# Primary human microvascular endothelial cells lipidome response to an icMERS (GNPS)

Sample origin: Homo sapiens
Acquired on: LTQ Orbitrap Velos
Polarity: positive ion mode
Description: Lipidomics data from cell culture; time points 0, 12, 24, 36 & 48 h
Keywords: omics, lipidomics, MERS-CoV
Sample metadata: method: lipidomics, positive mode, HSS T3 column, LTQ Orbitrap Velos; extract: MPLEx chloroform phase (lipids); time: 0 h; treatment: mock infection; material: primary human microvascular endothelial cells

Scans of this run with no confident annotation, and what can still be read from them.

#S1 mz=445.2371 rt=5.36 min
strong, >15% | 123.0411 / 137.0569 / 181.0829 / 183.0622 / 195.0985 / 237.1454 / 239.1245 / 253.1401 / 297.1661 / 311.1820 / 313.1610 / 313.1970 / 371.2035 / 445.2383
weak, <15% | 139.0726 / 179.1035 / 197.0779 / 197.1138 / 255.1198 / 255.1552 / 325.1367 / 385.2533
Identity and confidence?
Tentative composition C20H38NaO9+. Estimated probability 0.69.
Fragment ions: 123.0411: C5H8NaO2+; 137.0569: C6H10NaO2+; 139.0726: C6H12NaO2+; 179.1035: C9H16NaO2+; 181.0829: C8H14NaO3+; 183.0622: C7H12NaO4+; 195.0985: C9H16NaO3+; 197.0779: C8H14NaO4+; 197.1138: C9H18NaO3+; 237.1454: C12H22NaO3+; 239.1245: C11H20NaO4+; 253.1401: C12H22NaO4+; 255.1198: C11H20NaO5+; 255.1552: C12H24NaO4+; 297.1661: C14H26NaO5+; 311.1820: C15H28NaO5+; 313.1610: C14H26NaO6+; 313.1970: C15H30NaO5+; 445.2383: precursor

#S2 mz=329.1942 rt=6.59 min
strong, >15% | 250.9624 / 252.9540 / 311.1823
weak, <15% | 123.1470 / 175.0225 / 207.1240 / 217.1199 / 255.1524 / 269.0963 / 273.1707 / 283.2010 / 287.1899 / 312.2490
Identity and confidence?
Tentative composition C17H29O6+. This ion alone may not settle the call. Much of the strong signal is not assigned to this ion.

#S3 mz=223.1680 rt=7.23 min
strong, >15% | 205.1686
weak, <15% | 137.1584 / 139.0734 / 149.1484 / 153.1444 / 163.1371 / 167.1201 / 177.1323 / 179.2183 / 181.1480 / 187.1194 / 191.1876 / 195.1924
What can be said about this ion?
Ion formula C14H23O2+; adduct and structure open. This scan alone may not settle the call. Much of the strong signal is not assigned to this ion.

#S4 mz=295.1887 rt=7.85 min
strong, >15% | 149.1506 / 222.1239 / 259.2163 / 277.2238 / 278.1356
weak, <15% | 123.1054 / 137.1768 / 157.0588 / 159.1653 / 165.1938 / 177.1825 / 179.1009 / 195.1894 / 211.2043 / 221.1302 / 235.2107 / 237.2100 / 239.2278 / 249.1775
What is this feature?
Ion formula C17H27O4+; adduct and structure open. This scan alone may not settle the call. Much of the strong signal is not assigned to this ion.

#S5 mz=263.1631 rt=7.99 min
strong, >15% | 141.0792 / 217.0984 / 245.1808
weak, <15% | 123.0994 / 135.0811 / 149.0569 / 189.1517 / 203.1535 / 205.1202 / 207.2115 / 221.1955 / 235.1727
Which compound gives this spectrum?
Ion formula C16H23O3+; adduct and structure open. This scan alone may not settle the call. Much of the strong signal is not assigned to this ion.

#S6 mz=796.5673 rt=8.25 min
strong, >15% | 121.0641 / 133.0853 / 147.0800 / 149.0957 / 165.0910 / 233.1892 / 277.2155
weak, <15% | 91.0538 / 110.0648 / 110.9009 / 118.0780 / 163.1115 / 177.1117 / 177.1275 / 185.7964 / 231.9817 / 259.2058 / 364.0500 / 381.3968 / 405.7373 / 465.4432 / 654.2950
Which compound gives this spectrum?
Fragments with one fitting formula: 165.0910 C10H13O2+, 163.1115 C11H15O+, 149.0957 C10H13O+, 91.0538 C7H7+.

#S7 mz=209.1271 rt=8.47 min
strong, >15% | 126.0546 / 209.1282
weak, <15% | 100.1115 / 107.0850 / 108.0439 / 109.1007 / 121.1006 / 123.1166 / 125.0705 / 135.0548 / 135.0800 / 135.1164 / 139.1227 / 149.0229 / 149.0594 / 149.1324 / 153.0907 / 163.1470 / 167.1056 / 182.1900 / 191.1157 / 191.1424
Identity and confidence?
Tentative composition C11H17N2O2+. This scan alone may not settle the call. Estimated probability 0.85.
Fragment ions: 100.1115: C6H14N+; 107.0850: C8H11+; 108.0439: C6H6NO+; 109.1007: C8H13+; 121.1006: C9H13+ loss of C2H4N2O2; 123.1166: C9H15+ loss of C2H2N2O2; 125.0705: C6H9N2O+ loss of C5H8O; 126.0546: C6H8NO2+ loss of C5H9N; 135.0548: C7H7N2O+ loss of C4H10O; 135.0800: C9H11O+ loss of C2H6N2O; 135.1164: C10H15+ loss of CH2N2O2; 139.1227: C8H15N2+ loss of C3H2O2; 149.0594: C9H9O2+ loss of C2H8N2; 153.0907: C9H13O2+ loss of C2H4N2; 167.1056: C10H15O2+ loss of CH2N2; 209.1282: precursor

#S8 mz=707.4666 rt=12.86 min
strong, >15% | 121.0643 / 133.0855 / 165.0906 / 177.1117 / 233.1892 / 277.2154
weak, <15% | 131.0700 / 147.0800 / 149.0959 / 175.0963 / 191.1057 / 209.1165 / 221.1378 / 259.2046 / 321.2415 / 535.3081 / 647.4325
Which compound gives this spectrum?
Ranked ion formulas (unconfirmed): C35H67N2O12+, score 0.11. Fragments with one fitting formula: 149.0959 C10H13O+, 133.0855 C6H13O3+, 131.0700 C6H11O3+, 121.0643 C8H9O+. Often a marker: 133.0855 (polyethylene glycol unit); isomers are possible.

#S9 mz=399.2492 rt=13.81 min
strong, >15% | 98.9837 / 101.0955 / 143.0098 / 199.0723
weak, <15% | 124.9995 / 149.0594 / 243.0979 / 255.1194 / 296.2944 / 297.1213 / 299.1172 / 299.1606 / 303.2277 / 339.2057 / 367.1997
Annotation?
Likely Tri(butoxyethyl)phosphate, CCCCOCCOP(=O)(OCCOCCCC)OCCOCCCC (C18H39O7P, [M+H]+). Class: Organic phosphoric acids and derivatives. Estimated probability 0.86.
Structure candidates for C18H39O7P [M+H]+, most likely first: 86% Tri(butoxyethyl)phosphate, CCCCOCCOP(=O)(OCCOCCCC)OCCOCCCC; 14% none of these
Fragment ions: 98.9837: H4O4P+; 101.0955: C6H13O+ (*CCOCCCC); 124.9995: C2H6O4P+; 143.0098: C2H8O5P+; 149.0594: C9H9O2+; 199.0723: C6H16O5P+; 243.0979: C8H20O6P+; 299.1606: C12H28O6P+ (*OP(=O)(OCCOCCCC)OCCOCCCC)

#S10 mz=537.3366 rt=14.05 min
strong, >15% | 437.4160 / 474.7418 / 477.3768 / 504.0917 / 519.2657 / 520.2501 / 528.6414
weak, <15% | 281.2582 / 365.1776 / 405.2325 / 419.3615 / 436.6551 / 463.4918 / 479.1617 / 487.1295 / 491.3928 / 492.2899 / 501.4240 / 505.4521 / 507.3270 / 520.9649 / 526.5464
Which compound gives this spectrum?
Tentative composition C28H50NaO8+. This ion alone may not settle the call.

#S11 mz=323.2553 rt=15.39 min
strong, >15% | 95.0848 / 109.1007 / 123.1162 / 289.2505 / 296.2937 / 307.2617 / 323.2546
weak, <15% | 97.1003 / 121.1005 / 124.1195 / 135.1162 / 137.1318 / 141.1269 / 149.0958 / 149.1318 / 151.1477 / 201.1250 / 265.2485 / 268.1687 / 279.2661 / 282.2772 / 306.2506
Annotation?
Ranked ion formulas (unconfirmed): C20H35O3+, score 0.30. Losses from the precursor: CO2 to 279.2661. Fragments with one fitting formula: 141.1269 C9H17O+, 123.1162 C9H15+, 121.1005 C9H13+, 109.1007 C8H13+, 97.1003 C7H13+, 95.0848 C7H11+.

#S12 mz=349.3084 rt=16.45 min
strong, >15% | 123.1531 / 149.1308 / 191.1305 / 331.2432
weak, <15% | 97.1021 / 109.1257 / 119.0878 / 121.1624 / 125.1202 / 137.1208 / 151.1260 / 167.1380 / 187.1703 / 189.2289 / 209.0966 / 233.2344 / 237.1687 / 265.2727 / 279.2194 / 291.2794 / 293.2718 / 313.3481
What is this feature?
Ion formula C23H41O2+; adduct and structure open. This scan alone may not settle the call. Much of the strong signal is not assigned to this ion.

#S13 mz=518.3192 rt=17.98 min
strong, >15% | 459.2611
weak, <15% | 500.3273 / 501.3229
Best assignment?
Ion formula C24H50NNaO7P+; adduct and structure open. This scan alone may not settle the call. Much of the strong signal is not assigned to this ion.

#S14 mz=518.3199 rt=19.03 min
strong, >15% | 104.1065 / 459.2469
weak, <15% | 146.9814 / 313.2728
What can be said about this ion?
Likely the lipid LPC 16:0 (C24H50NO7P, [M+Na]+). Estimated probability 0.73.
Fragment ions: 104.1065: C5H14NO+; 146.9814: C2H5NaO4P+; 313.2728: C19H37O3+; 459.2469: C21H41NaO7P+ loss of C3H9N

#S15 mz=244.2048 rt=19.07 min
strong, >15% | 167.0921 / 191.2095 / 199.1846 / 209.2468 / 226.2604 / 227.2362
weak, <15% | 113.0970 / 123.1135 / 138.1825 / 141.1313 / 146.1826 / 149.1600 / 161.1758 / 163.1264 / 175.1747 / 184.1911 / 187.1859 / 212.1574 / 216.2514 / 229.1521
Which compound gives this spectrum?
Losses from the precursor: CH3NO to 199.1846.

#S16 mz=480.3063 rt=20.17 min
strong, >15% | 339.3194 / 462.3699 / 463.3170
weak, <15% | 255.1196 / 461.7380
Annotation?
Ion formula C23H47NO7P+; adduct and structure open. This scan alone may not settle the call.

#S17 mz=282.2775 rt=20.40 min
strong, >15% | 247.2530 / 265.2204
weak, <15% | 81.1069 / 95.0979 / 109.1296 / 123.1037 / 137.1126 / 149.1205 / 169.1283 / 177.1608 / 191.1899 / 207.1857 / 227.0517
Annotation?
Tentative composition C18H36NO+. Much of the strong signal is not assigned to this ion.

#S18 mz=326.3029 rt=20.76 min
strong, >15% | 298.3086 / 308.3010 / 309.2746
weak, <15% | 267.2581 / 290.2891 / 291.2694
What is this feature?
Ion formula C20H40NO2+; adduct and structure open. This scan alone may not settle the call. Estimated probability 0.98.
Fragment ions: 298.3086: C19H40NO+ loss of CO

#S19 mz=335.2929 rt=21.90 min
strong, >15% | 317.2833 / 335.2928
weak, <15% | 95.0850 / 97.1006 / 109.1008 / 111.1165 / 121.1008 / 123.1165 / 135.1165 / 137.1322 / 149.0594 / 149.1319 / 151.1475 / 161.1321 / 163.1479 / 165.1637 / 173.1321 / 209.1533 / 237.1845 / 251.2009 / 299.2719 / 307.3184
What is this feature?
Ion C22H39O2+, likely [M+H]+ of C22H38O2; structure open. Estimated probability 0.83.
Fragment ions: 95.0850: C7H11+; 97.1006: C7H13+; 109.1008: C8H13+; 111.1165: C8H15+; 121.1008: C9H13+; 123.1165: C9H15+; 135.1165: C10H15+; 137.1322: C10H17+; 149.1319: C11H17+; 151.1475: C11H19+; 161.1321: C12H17+; 163.1479: C12H19+; 165.1637: C12H21+; 173.1321: C13H17+; 209.1533: C13H21O2+; 237.1845: C15H25O2+ loss of C7H14; 251.2009: C16H27O2+ loss of C6H12; 299.2719: C22H35+ loss of 2 H2O; 317.2833: C22H37O+ loss of H2O; 335.2928: precursor

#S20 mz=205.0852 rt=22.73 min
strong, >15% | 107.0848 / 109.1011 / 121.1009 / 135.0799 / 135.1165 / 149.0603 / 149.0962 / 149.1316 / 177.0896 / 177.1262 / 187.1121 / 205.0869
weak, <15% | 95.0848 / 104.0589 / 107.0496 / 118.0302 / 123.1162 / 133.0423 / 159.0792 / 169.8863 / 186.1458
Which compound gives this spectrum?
Ion formula C12H13O3+; adduct and structure open.

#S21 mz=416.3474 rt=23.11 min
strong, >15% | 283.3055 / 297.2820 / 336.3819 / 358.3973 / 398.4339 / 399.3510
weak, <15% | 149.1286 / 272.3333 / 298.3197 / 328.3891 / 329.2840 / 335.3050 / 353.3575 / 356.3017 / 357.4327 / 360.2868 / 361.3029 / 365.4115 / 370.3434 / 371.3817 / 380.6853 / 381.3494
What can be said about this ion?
Losses from the precursor: C4H8 to 360.2868, HPO3 to 336.3819.

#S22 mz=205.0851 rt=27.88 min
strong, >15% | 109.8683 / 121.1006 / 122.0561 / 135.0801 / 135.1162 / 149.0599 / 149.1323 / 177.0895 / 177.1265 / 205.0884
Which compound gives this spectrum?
Tentative composition C12H13O3+.
